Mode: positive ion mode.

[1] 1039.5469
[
762.4470[13]
761.4487[26] [C35H69O17+]
743.4393[16] [C35H67O16+]
725.4294[15] [C35H65O15+]
585.4186[24] [C29H61O11+]
568.4081[38]
567.4054[76]
424.3671[29]
423.3611[100] [C30H47O+]
405.3534[28]
217.1945[12] [C16H25+]
203.1786[15] [C15H23+]
145.0493[32] [C6H9O4+]
127.0380[12] [C6H7O3+]
]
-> [M+H]+ of C53H82O20; probably 3-Rha(1-2)Ara(1-2)GluA-22-DDMP Soyasaponenol B (NMR), CC1=C(O)C(=O)CC(OC2CC(C)(C)CC3C4=CCC5C6(C)CCC(OC7OC(C(=O)O)C(O)C(O)C7OC7OCC(O)C(O)C7OC7OC(C)C(O)C(O)C7O)C(C)(CO)C6CCC5(C)C4(C)CCC23C)O1 or a near isomer. Estimated probability 0.80. Elutes at 5.2 min.
Candidates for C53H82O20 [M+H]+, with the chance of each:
  3-Rha(1-2)Ara(1-2)GluA-22-DDMP Soyasaponenol B (NMR), CC1=C(O)C(=O)CC(OC2CC(C)(C)CC3C4=CCC5C6(C)CCC(OC7OC(C(=O)O)C(O)C(O)C7OC7OCC(O)C(O)C7OC7OC(C)C(O)C(O)C7O)C(C)(CO)C6CCC5(C)C4(C)CCC23C)O1 0.80
  none of these 0.20

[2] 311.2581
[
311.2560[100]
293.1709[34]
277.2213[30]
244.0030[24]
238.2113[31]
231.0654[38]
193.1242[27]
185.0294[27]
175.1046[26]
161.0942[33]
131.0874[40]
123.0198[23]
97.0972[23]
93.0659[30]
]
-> Tentative composition C19H35O3+. Possibly formed in the source. Some main peaks are unassigned, so the spectrum may be mixed. Elutes at 5.4 min.

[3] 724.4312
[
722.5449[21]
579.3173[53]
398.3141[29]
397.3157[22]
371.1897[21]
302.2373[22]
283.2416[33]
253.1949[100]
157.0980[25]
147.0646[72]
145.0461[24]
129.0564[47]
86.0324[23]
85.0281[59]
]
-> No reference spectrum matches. Formula: undetermined. Low-mass fragments fit 85.0281 C4H5O2+. Elutes at 5.7 min.

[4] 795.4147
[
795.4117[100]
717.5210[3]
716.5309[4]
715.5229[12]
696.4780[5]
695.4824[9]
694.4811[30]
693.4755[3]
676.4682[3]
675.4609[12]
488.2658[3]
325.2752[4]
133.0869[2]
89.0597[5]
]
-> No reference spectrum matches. Formula: undetermined. Low-mass fragments fit 89.0597 C4H9O2+. Commonly read as 89.0597 (polyethylene glycol unit), though other structures fit. Elutes at 5.7 min.

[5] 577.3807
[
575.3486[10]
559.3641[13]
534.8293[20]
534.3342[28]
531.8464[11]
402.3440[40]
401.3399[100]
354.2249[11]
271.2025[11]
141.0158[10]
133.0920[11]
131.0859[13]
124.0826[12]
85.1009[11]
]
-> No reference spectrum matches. Formula: undetermined. Low-mass fragments fit 131.0859 C10H11+, 85.1009 C6H13+. Elutes at 6.0 min.

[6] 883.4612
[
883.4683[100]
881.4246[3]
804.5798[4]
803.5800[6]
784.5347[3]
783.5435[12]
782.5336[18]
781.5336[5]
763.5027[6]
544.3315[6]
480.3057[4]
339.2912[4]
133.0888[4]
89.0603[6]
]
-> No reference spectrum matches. Formula: undetermined. Elutes at 6.0 min.

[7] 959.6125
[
957.4648[10]
869.5936[16]
865.6525[11]
864.6203[24]
492.4087[9]
482.3134[8]
481.3160[42]
480.3074[100] [C23H47NO7P+]
462.3045[14]
339.2891[39] [C21H39O3+]
173.0219[7]
149.0844[8]
133.0823[9]
89.0600[11] [C4H9O2+]
]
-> Ion formula C46H93N2O14P2+; adduct and structure open. This scan alone may not settle the call. Estimated probability 0.95. Elutes at 6.0 min.

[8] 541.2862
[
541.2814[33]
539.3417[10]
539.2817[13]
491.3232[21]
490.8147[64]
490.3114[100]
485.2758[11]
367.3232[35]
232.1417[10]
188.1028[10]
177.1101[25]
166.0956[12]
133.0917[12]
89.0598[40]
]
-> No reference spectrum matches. Formula: undetermined. Low-mass fragments fit 89.0598 C4H9O2+. Commonly read as 89.0598 (polyethylene glycol unit), though other structures fit. Elutes at 6.1 min.

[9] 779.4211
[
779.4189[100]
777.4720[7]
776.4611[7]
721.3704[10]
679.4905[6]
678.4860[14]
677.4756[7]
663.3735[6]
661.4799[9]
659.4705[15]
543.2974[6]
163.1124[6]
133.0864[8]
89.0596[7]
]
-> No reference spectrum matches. Formula: undetermined. Low-mass fragments fit 89.0596 C4H9O2+. Commonly read as 89.0596 (polyethylene glycol unit), though other structures fit. Elutes at 6.2 min.

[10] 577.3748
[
577.3717[42] [C33H53O8+ (precursor)]
574.4023[12]
402.3427[22]
401.3417[60] [C27H45O2+]
385.3356[9]
384.3365[24] [C27H44O+•]
383.3297[100] [C27H43O+]
365.3220[15]
171.1154[9]
161.1360[9]
149.0957[11] [C10H13O+]
135.0785[9]
133.0851[27]
89.0585[13]
]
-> Tentative composition C33H53O8+. Estimated probability 0.57. Elutes at 6.5 min.

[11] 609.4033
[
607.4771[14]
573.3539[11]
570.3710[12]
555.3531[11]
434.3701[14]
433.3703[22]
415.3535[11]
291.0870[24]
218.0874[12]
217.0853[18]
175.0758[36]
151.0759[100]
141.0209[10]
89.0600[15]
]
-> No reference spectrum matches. Formula: undetermined. Mass differences fit C6H8O6 to 433.3703. Low-mass fragments fit 89.0600 C4H9O2+. Elutes at 6.7 min.

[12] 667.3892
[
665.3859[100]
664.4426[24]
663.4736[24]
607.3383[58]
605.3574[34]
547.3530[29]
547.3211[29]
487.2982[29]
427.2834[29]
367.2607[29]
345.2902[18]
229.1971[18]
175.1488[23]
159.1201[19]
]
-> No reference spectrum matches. Formula: undetermined. Elutes at 6.7 min.

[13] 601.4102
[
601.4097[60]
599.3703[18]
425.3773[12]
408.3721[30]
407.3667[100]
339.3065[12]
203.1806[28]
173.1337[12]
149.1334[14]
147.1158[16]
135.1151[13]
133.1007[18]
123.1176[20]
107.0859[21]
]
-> Tentative composition C36H57O7+. Elutes at 6.8 min.

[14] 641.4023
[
641.4011[100] [C36H58NaO8+ (precursor)]
639.3657[40]
638.3831[11]
616.9256[7]
585.3588[9]
579.3260[15]
466.3738[12]
465.3674[79] [C30H50NaO2+]
459.2835[9]
343.2941[7]
285.2585[10]
163.1454[10]
133.0853[10]
89.0609[9]
]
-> Tentative composition C36H58NaO8+. Estimated probability 0.80. Elutes at 6.8 min.

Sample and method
Sample origin: Homo sapiens
Instrument: maXis impact HD
Extract: 90% ethanol-water
Material: stool (fecal swab)
Method: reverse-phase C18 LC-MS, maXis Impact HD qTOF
Data set: American Gut Phase 1 - Metabolomics
